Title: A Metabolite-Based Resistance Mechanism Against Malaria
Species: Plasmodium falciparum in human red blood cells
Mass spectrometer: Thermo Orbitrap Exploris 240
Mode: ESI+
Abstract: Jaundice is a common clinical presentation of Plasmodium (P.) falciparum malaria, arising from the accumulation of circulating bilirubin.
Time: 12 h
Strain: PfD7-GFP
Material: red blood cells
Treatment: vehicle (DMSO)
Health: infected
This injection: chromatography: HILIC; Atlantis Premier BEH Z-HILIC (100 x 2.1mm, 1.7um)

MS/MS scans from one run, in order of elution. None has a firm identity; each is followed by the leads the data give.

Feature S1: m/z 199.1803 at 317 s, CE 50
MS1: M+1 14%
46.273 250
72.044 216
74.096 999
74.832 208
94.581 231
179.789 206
C11H23N2O+; most likely C11H22N2O as [M+H]+. No structure assigned.
Possible structures for C11H22N2O [M+H]+ (probability): 3-cyclohexyl-1,1-diethylurea, CCN(CC)C(=O)NC1CCCCC1 (13%) | not listed (87%)
Annotated peaks: 72.044: C3H6NO+ | 74.096: C4H12N+

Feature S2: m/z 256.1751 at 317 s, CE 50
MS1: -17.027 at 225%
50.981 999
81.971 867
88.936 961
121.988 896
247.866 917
Ion formula C10H26NO6+; adduct and structure open. Another ion of the same compound would help confirm this. Much of the strong signal is not assigned to this ion.

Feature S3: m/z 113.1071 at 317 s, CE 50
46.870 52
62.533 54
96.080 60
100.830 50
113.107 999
Ion formula C6H13N2+; adduct and structure open. A better scan would help confirm this.

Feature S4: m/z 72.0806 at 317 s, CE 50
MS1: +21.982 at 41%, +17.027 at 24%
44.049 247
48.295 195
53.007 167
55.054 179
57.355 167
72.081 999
C4H10N+; most likely C4H9N as [M+H]+. No structure assigned.

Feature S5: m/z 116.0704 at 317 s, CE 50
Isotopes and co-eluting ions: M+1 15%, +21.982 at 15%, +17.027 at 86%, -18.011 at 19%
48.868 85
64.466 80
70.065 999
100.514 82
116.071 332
C5H10NO2+; most likely C5H9NO2 as [M+H]+. No structure assigned. A better scan would help confirm this.
Possible structures for C5H9NO2 [M+H]+ (probability): Proline, O=C(O)C1CCCN1 (33%) | Allylglycine, C=CCC(N)C(=O)O (3%) | not listed (64%)
Annotated peaks: 70.065: C4H8N+ loss of CH2O2 | 116.071: C5H10NO2+ precursor

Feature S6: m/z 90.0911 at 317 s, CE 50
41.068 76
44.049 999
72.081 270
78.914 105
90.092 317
[M+H]+ of C4H11NO, probably Dimethylethanolamine, CN(C)CCO. The spectrum may be mixed.
Possible structures for C4H11NO [M+H]+ (probability): Dimethylethanolamine, CN(C)CCO (71%) | 2-(ethylamino)ethanol, CCNCCO (6%) | not listed (23%)
Annotated peaks: 44.049: C2H6N+ loss of C2H6O | 72.081: C4H10N+ loss of H2O | 90.092: C4H12NO+ precursor

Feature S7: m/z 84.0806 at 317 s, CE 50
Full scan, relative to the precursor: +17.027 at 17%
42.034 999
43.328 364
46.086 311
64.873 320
Ion formula C5H10N+; adduct and structure open. A better scan would help confirm this.
Possible structures for C5H9N [M+H]+ (probability): Isovaleronitrile, CC(C)CC#N (6%) | Pentanenitrile, CCCCC#N (4%) | not listed (90%)
Annotated peaks: 42.034: C2H4N+ loss of C3H6

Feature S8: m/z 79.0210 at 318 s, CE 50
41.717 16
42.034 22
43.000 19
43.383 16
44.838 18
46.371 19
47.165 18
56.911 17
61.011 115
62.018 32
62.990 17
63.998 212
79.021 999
[M+H]+ of C2H6OS, probably Dimethyl sulfoxide, C[S+](C)[O-].
Possible structures for C2H6OS [M+H]+ (probability): Dimethyl sulfoxide, C[S+](C)[O-] (76%) | not listed (24%)
Annotated peaks: 61.011: C2H5S+ loss of H2O | 62.990: CH3OS+ loss of CH4 | 79.021: C2H7OS+ precursor

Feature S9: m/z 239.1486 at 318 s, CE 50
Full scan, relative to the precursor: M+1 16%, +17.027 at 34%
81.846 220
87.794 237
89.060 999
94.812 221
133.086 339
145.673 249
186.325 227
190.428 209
Ion formula C10H23O6+; adduct and structure open. A better scan would help confirm this. Much of the strong signal is not assigned to this ion.

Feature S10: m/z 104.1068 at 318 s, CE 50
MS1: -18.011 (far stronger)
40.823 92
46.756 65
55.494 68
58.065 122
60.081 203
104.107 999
Best structure, with high confidence: Choline, C[N+](C)(C)CCO (C5H14NO, [M]+).
Possible structures for C5H14NO [M]+ (probability): Choline, C[N+](C)(C)CCO (93%) | not listed (7%)
Annotated peaks: 58.065: C3H8N+ dimethyliminium | 60.081: C3H10N+ protonated trimethylamine | 104.107: C5H14NO+ precursor

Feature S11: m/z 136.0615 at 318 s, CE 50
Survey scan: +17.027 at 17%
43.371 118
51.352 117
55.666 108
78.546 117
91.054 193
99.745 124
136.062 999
Ion formula C5H6N5+; adduct and structure open. A better scan would help confirm this.

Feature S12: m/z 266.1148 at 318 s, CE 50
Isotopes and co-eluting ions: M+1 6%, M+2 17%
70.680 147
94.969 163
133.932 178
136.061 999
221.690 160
Ion formula C12H17N4OS+; adduct and structure open. What was isolated is the M+1 isotope of that ion.

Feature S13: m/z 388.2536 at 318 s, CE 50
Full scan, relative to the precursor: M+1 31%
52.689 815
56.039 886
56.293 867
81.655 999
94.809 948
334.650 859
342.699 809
Tentative composition C16H38NO9+. A better scan would help confirm this. Much of the strong signal is not assigned to this ion.

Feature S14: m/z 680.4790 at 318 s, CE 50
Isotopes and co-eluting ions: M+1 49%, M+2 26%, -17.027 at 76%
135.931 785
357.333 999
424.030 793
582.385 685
Tentative composition C42H67NO4P+. Another ion of the same compound would help confirm this. Much of the strong signal is not assigned to this ion.

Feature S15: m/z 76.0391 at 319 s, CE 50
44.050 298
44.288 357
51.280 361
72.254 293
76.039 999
Ion formula C2H6NO2+; adduct and structure open. A better scan would help confirm this.
